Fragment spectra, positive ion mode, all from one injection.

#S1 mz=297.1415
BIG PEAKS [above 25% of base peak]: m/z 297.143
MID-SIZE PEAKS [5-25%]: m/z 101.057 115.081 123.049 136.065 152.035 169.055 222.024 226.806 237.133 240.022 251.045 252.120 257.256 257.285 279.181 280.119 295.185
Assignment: Best ion formula, uncertain: C12H22N2NaO5+. This scan alone may not settle the call. Observed at 2.0 min.

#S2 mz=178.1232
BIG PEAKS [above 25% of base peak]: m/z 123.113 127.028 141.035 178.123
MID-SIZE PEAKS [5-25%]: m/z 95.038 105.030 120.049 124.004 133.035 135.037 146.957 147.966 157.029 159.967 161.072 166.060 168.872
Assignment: Best ion formula, uncertain: C11H16NO+. This scan alone may not settle the call. Much of the strong signal is not assigned to this ion. Observed at 2.0 min.

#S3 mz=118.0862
BIG PEAKS [above 25% of base peak]: m/z 118.088 [C5H12NO2+ precursor]
MID-SIZE PEAKS [5-25%]: m/z 81.068 100.076 [C5H10NO+]
Assignment: Ion formula C5H12NO2+; adduct and structure open. This scan alone may not settle the call. Observed at 2.1 min.

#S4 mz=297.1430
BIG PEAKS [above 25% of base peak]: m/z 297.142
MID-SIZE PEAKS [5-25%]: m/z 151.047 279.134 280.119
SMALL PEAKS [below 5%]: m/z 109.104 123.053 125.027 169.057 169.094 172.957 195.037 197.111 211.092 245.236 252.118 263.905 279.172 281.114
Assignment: Best ion formula, uncertain: C12H22N2NaO5+. This scan alone may not settle the call. Observed at 2.1 min.

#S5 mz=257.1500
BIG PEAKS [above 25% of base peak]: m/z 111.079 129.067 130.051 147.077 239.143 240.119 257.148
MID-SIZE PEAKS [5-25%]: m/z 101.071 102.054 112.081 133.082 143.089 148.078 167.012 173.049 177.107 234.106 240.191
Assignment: C12H21N2O4+; most likely C12H20N2O4 as [M+H]+. No structure assigned. Observed at 2.1 min.

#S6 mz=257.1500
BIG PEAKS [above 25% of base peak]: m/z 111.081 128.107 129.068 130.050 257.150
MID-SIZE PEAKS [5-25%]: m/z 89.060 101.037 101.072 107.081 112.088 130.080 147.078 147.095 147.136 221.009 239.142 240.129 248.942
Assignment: C12H21N2O4+; most likely C12H20N2O4 as [M+H]+. No structure assigned. Observed at 2.1 min.

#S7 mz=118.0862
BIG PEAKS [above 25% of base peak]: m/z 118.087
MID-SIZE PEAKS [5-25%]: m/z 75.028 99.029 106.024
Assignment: Best ion formula, uncertain: C5H12NO2+. Observed at 2.1 min.

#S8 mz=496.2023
BIG PEAKS [above 25% of base peak]: m/z 185.080 [C9H13O4+]
MID-SIZE PEAKS [5-25%]: m/z 97.031 133.050 [C5H9O4+] 137.061 153.053 170.065 [C4H12NO6+] 186.002 [C6H4NO6+] 187.091 194.061 [C13H8NO+] 197.088 253.185 256.979 [C5H5O12+] 281.109 346.196 347.135 [C15H23O9+] 349.126 [C18H21O7+] 350.233 365.111
Assignment: C20H34NO13+; most likely C20H30O13 as [M+NH4]+. No structure assigned. Observed at 2.3 min.

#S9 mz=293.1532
BIG PEAKS [above 25% of base peak]: m/z 162.022 [C5H8NO3S+] 179.049 [C5H11N2O3S+]
MID-SIZE PEAKS [5-25%]: m/z 97.102 [C7H13+] 101.061 [C5H9O2+] 116.017 [C4H6NOS+] 116.133 123.049 134.929 163.022 164.020 166.058 180.051 181.046 231.083 251.994 258.949 291.236 293.151 [C12H25N2O4S+ precursor]
Assignment: [M+H]+ of C12H24N2O4S; a weak lead is S-(1-hydroxy-3-methylhexan-3-yl)-cysteinylglycine, CCCC(C)(CCO)SCC(N)C(=O)NCC(=O)O or something close to it. Class: Carboxylic acids and derivatives. Observed at 2.3 min.
Possible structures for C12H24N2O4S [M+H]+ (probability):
- S-(1-hydroxy-3-methylhexan-3-yl)-cysteinylglycine, CCCC(C)(CCO)SCC(N)C(=O)NCC(=O)O 68%
- none of these 32%

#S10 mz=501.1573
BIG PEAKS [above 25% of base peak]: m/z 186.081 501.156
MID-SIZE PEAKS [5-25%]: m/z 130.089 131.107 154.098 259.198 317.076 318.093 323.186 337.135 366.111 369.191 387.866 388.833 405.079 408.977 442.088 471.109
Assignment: Best ion formula, uncertain: C20H30NaO13+. This ion alone may not settle the call. Observed at 2.3 min.

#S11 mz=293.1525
BIG PEAKS [above 25% of base peak]: m/z 179.049 [C5H11N2O3S+] 293.150 [C12H25N2O4S+ precursor]
MID-SIZE PEAKS [5-25%]: m/z 76.021 [C2H6NS+] 97.102 [C7H13+] 101.059 [C5H9O2+] 135.933 145.014 162.023 [C5H8NO3S+] 178.178 179.080 [C9H11N2O2+] 180.051 203.110 [C10H19O2S+] 233.027 233.070 250.942 253.103 254.046 256.059
Assignment: C12H25N2O4S+; most likely C12H24N2O4S as [M+H]+. No structure assigned. Observed at 2.3 min.
Possible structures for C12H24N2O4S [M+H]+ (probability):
- S-(1-hydroxy-3-methylhexan-3-yl)-cysteinylglycine, CCCC(C)(CCO)SCC(N)C(=O)NCC(=O)O 38%
- none of these 62%

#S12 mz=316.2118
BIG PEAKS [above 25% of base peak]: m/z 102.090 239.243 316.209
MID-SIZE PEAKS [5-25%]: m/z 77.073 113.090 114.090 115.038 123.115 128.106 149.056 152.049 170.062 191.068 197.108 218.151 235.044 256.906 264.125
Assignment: Best ion formula, uncertain: C16H30NO5+. This spectrum alone may not be enough to confirm it. Observed at 2.3 min.

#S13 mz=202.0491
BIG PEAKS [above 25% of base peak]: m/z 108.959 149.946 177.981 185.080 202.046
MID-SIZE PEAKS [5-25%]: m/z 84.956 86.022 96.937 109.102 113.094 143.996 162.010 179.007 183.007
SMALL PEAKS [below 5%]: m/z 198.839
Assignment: No confident formula. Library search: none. Observed at 2.3 min.

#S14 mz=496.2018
BIG PEAKS [above 25% of base peak]: m/z 185.081 [C9H13O4+] 281.101
MID-SIZE PEAKS [5-25%]: m/z 133.050 [C5H9O4+] 149.885 153.055 [C8H9O3+] 167.070 [C9H11O3+] 170.056 186.082 197.082 199.069 209.079 [C11H13O4+] 229.081 251.092 [C13H15O5+] 263.090 [C14H15O5+] 293.095 311.109 317.120 347.131 [C15H23O9+]
Assignment: [M+NH4]+ of C20H30O13; a weak lead is Kelampayoside A, COc1cc(OC2OC(COC3OCC(O)(CO)C3O)C(O)C(O)C2O)cc(OC)c1OC or something close to it. Observed at 2.3 min.
Possible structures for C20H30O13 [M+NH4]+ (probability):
- COc1cc(OC2OC(COC3OCC(O)C(O)C3O)C(O)C(O)C2O)cc(OC)c1OC 12%
- COc1cc(OC2OC(COC3OC(CO)C(O)C3O)C(O)C(O)C2O)cc(OC)c1OC 10%
- Kelampayoside A, COc1cc(OC2OC(COC3OCC(O)(CO)C3O)C(O)C(O)C2O)cc(OC)c1OC 7%
- none of these 71%

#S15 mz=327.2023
BIG PEAKS [above 25% of base peak]: m/z 133.087 [C6H13O3+ from *CCOCCOCCO] 177.113 [C8H17O4+ from *CCOCCOCCOCCO] 327.203 [C14H31O8+ precursor]
MID-SIZE PEAKS [5-25%]: m/z 89.059 [C4H9O2+ from *CCOCCO] 221.143 239.153 283.175 [C12H27O7+]
SMALL PEAKS [below 5%]: m/z 85.873 131.068 134.088 151.112 [C10H15O+] 178.114 188.191 197.117 [C11H17O3+] 214.212 240.151 309.235 325.338
Assignment: [M+H]+ of C14H30O8, probably heptaethylene glycol, OCCOCCOCCOCCOCCOCCOCCO. This scan alone may not settle the call. Observed at 2.4 min.
Possible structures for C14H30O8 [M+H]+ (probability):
- heptaethylene glycol, OCCOCCOCCOCCOCCOCCOCCO 83%
- none of these 17%

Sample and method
Species: Homo sapiens
Instrument: maXis
Method: C18 positive ESI, maXis Q-TOF
Treatment: common beauty products applied
Clinical group: healthy
Material: skin swab, Armpit
Time: week 5
Dataset: BP-Microbiome Skin samples 12 volunteers
MassIVE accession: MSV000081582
